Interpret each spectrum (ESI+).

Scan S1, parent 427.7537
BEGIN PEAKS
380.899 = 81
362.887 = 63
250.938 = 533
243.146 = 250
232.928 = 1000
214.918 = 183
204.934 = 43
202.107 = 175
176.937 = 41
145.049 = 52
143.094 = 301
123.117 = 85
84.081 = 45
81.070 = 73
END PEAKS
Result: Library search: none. No formula scored well. Fragments with one fitting formula: 123.117 C9H15+, 81.070 C6H9+. Eluted at 5.6 min.

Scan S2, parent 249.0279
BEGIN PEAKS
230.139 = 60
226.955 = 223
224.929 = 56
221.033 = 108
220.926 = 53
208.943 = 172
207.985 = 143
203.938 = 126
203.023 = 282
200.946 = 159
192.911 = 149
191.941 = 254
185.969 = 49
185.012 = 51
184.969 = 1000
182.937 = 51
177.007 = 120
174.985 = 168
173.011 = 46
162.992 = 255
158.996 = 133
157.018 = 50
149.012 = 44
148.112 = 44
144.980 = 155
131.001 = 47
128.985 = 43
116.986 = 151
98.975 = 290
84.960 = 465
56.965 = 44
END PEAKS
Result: Reads as inorganic or metal-containing ion. (p = 0.80). Eluted at 4.7 min.

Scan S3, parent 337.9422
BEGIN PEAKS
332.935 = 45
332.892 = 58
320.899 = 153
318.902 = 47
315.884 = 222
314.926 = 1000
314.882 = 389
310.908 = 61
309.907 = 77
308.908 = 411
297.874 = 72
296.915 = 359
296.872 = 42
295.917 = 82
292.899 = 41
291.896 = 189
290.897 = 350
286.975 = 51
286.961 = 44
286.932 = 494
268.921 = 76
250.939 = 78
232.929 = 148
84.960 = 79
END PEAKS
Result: Reads as inorganic or metal-containing ion. (p = 0.80). Eluted at 3.2 min.

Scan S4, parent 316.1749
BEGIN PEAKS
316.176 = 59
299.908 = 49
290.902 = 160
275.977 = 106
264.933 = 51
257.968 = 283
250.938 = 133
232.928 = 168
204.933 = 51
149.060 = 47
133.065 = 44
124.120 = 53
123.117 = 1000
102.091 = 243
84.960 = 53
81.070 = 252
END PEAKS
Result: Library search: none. Ranked ion formulas (unconfirmed): C15H26NO6+, score 0.20. Fragments with one fitting formula: 123.117 C9H15+, 102.091 C5H12NO+, 81.070 C6H9+. Eluted at 2.9 min.

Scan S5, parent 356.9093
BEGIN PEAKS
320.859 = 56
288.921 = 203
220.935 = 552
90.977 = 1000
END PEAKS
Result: Reads as inorganic or metal-containing ion. This scan alone may not settle the call. (p = 0.78). Eluted at 6.5 min.

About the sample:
Instrument: Q Exactive
Study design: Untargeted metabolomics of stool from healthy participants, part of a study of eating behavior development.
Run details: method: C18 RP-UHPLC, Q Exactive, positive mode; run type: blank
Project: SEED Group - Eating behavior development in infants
